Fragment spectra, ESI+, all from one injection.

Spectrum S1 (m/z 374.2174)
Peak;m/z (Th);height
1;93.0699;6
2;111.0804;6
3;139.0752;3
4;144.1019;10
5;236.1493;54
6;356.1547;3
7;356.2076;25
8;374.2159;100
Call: Peaks explained: 356.2076 C18H30NO6+, 236.1493 C10H22NO5+. A weak lead: LDGTS 8:2;O, C18H31NO7, [M+H]+. Estimated probability 0.53. Elutes at 3.8 min.

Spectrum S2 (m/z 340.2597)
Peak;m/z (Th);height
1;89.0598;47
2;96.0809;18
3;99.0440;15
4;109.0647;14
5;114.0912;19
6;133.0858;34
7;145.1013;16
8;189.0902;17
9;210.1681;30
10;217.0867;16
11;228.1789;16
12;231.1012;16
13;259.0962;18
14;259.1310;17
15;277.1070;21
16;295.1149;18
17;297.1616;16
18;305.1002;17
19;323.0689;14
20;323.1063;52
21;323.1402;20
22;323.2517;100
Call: Ion formula probably C18H34N3O3+. A better scan would help confirm this. Much of the strong signal is not assigned to this ion. Elutes at 3.8 min.

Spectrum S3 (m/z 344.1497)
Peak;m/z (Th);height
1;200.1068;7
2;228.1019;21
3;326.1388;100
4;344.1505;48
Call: Ion formula probably C19H22NO5+. Estimated probability 0.53. Elutes at 3.8 min.

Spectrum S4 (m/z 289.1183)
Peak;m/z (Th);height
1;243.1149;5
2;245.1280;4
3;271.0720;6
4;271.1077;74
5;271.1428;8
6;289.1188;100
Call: Ion C15H17N2O4+, likely [M+H]+ of C15H16N2O4; structure open. Estimated probability 0.79. Elutes at 3.8 min.

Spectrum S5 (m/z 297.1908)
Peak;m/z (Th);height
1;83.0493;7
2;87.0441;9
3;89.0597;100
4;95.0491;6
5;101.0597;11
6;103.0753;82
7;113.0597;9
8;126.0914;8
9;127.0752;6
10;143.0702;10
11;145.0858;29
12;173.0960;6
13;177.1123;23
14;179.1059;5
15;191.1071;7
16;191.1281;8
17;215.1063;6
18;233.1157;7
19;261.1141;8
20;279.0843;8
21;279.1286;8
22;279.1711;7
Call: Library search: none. Formula candidates: C13H29O7+ (67% of fragment height). Top candidate: [M+H]+ of C13H28O7. By mass alone: 103.0753 C5H11O2+, 89.0597 C4H9O2+, 87.0441 C4H7O2+, 83.0493 C5H7O+. Possible markers: 89.0597 (polyethylene glycol unit). Elutes at 3.8 min.

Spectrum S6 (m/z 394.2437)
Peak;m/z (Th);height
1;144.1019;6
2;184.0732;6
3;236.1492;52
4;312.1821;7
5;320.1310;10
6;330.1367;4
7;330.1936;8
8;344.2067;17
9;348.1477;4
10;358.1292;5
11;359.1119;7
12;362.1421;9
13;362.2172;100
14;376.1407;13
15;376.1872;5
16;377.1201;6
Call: Ion C18H36NO8+, likely [M+H]+ of C18H35NO8; structure open. Estimated probability 0.73. Elutes at 3.8 min.

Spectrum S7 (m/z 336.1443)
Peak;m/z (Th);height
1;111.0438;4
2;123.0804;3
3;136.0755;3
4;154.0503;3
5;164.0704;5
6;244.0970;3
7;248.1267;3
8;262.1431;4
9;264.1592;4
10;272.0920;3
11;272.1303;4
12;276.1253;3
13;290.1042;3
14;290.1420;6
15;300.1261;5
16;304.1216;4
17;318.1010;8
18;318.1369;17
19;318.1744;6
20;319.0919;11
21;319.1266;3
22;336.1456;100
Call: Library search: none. No confident formula. Mass differences fit C2H2O3 to 262.1431. By mass alone: 154.0503 C7H8NO3+, 136.0755 C8H10NO+, 123.0804 C8H11O+, 111.0438 C6H7O2+. Possible markers: 136.0755 (tyrosine immonium). Elutes at 3.9 min.

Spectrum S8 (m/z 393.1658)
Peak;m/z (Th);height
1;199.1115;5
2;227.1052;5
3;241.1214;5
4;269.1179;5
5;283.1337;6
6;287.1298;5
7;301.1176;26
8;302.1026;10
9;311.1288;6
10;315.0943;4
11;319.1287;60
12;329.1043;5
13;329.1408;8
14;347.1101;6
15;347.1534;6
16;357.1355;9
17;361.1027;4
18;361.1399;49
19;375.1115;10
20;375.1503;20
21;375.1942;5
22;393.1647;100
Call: Ion formula probably C19H25N2O7+. A better scan would help confirm this. Estimated probability 0.77. Elutes at 3.9 min.

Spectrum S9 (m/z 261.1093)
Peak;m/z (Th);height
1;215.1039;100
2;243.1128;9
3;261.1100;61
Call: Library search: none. No confident formula. Mass differences fit CH2O2 to 215.1039. Elutes at 3.9 min.

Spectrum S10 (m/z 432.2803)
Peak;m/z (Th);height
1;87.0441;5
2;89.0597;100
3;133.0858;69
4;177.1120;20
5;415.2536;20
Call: Assigned ions: 415.2536 C18H39O10+, 133.0858 C6H13O3+, 89.0597 C4H9O2+. Likely Nonaethylene glycol, OCCOCCOCCOCCOCCOCCOCCOCCOCCO (C18H38O10, [M+NH4]+). Likely class: Organooxygen compounds. Estimated probability 0.88. Elutes at 3.9 min.
Structure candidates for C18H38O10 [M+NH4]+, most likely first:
88% Nonaethylene glycol, OCCOCCOCCOCCOCCOCCOCCOCCOCCO
12% none of these

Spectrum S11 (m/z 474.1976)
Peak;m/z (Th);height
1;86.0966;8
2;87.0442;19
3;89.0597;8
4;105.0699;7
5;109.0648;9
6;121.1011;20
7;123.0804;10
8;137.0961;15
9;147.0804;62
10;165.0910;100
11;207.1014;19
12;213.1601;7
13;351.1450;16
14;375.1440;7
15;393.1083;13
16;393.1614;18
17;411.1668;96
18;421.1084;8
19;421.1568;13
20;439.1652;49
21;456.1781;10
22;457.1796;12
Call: Ion formula probably C21H32NO11+. Estimated probability 0.79. Elutes at 3.9 min.

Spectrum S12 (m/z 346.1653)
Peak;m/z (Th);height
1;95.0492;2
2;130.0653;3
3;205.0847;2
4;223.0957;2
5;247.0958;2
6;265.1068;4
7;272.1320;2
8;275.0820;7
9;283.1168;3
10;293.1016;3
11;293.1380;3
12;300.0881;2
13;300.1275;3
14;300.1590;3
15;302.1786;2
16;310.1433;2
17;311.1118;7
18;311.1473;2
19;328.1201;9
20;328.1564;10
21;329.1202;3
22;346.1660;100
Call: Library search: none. No confident formula. Mass differences fit 2 H2O to 310.1433, CH2O2 to 300.1590. By mass alone: 130.0653 C9H8N+, 95.0492 C6H7O+. Possible markers: 130.0653 (indole methylene). Elutes at 3.9 min.

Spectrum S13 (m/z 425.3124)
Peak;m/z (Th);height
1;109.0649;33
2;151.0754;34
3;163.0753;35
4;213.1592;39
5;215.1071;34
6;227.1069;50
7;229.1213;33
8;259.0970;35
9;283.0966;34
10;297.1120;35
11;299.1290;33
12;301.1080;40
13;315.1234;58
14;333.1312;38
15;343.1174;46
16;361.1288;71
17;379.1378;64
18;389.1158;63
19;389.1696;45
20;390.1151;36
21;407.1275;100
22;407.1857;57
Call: Ion formula probably C22H41N4O4+. A better scan would help confirm this. Much of the strong signal is not assigned to this ion. Elutes at 3.9 min.

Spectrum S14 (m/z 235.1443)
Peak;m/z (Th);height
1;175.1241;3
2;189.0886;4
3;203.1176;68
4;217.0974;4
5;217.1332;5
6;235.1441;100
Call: Ion C13H19N2O2+, likely [M+H]+ of C13H18N2O2; structure open. Estimated probability 0.79. Elutes at 3.9 min.

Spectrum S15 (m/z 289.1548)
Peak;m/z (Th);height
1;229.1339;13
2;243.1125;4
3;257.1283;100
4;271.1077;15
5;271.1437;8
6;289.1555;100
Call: [M+H]+ of C16H20N2O3; best candidate, uncertain: COC(=O)c1ccc(C)cc1C1=NC(C)(C(C)C)C(=O)N1. Estimated probability 0.61. Elutes at 4.0 min.
Structure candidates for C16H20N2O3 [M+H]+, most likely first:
61% COC(=O)c1ccc(C)cc1C1=NC(C)(C(C)C)C(=O)N1
16% Imazamethabenz methyl (meta), COC(=O)c1cc(C)ccc1C1=NC(C)(C(C)C)C(=O)N1
6% Rollipyrrole, C=CC1=C(C)C(=O)NC1(C=C1NC(=O)C(CC)=C1C)OC
4% CCC1=C(C)C(=O)NC1=Cc1[nH]c(C)c(C(=O)OC)c1C
13% none of these

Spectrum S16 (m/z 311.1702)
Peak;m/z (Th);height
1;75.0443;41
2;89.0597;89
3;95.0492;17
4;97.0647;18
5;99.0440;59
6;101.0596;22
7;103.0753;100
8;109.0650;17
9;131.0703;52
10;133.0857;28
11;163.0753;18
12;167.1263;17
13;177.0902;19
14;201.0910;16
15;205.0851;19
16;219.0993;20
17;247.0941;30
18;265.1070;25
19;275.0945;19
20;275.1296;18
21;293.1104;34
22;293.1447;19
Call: Ion C13H27O8+, likely [M+H]+ of C13H26O8; structure open. A better scan would help confirm this. Estimated probability 0.72. Elutes at 4.0 min.

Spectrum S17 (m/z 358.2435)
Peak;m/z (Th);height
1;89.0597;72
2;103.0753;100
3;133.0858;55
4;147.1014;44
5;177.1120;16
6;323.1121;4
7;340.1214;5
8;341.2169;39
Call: Assigned ions: 133.0858 C6H13O3+, 103.0753 C5H11O2+, 89.0597 C4H9O2+. Likely COCCOCCOCCOCCOCCOCCOCCO (C15H32O8, [M+NH4]+). Likely class: Organooxygen compounds. Estimated probability 0.75. Elutes at 4.0 min.
Structure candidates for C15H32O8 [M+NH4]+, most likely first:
75% COCCOCCOCCOCCOCCOCCOCCO
25% none of these

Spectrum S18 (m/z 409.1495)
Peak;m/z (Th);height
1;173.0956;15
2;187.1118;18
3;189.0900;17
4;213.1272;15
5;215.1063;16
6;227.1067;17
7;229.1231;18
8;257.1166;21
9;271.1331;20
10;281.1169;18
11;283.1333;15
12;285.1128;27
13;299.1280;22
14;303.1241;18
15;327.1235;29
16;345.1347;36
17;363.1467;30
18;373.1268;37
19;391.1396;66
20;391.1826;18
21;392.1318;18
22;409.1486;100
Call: [M+H]+ of C20H24O9; best candidate, uncertain: Eurycomanone, C=C1C(O)C2(O)OCC34C(CC5C(C)=CC(=O)C(O)C5(C)C23)OC(=O)C(O)C14O. Estimated probability 0.61. Elutes at 4.0 min.
Structure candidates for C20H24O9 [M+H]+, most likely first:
61% Eurycomanone, C=C1C(O)C2(O)OCC34C(CC5C(C)=CC(=O)C(O)C5(C)C23)OC(=O)C(O)C14O
19% CC1=CC(=O)C(O)C2(C)C1CC1OC(=O)C(O)C3(O)C(C)C4(O)C(=O)OCC13C42
20% none of these

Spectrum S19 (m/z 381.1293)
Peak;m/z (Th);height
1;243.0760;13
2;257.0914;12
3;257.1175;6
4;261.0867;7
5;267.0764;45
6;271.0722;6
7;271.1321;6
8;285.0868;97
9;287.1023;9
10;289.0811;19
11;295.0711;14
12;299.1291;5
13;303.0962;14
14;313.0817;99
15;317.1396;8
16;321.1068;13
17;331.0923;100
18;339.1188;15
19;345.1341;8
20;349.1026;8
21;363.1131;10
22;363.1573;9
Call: Main product ions: 331.0923 C16H15N2O6+, 313.0817 C16H13N2O5+, 285.0868 C15H13N2O4+, 267.0764 C15H11N2O3+. Ion C17H21N2O8+, likely [M+H]+ of C17H20N2O8; structure open. Estimated probability 0.87. Elutes at 4.0 min.

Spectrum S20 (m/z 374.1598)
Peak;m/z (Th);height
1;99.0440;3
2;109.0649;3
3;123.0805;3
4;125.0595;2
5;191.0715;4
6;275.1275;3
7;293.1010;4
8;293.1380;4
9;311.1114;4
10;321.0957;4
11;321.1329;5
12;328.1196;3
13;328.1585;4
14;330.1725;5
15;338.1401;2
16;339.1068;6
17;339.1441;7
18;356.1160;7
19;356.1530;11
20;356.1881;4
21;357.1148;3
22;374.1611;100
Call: Ion formula probably C20H24NO6+. A better scan would help confirm this. Elutes at 4.0 min.

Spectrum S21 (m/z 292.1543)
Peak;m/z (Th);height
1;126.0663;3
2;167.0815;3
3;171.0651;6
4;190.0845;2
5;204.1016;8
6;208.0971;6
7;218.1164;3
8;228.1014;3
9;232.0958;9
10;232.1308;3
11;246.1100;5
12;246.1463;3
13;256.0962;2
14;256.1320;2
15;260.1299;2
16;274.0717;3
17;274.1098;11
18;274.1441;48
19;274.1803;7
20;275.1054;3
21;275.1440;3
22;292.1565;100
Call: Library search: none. Formula candidates: C16H22NO4+ (35% of fragment height). Top candidate: [M+H]+ of C16H21NO4. Mass differences fit H2O to 274.1441. By mass alone: 171.0651 C8H11O4+. Elutes at 4.0 min.

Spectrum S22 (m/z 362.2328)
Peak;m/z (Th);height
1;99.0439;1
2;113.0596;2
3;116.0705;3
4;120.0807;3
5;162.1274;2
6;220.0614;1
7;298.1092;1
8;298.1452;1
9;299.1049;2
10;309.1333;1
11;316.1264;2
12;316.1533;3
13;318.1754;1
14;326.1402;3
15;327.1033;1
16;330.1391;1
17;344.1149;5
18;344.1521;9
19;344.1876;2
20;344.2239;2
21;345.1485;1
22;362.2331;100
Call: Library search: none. No confident formula. By mass alone: 162.1274 C11H16N+, 120.0807 C8H10N+, 116.0705 C5H10NO2+, 113.0596 C6H9O2+, 99.0439 C5H7O2+. Possible markers: 120.0807 (phenylalanine immonium). Elutes at 4.0 min.

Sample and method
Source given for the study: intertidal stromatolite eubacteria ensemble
Acquired on: Q Exactive
Material: pool water (dissolved organic matter)
Extract: methanol (100%)
Method: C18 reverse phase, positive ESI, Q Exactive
Setting: stromatolite barrage pool
Site: S5
Title: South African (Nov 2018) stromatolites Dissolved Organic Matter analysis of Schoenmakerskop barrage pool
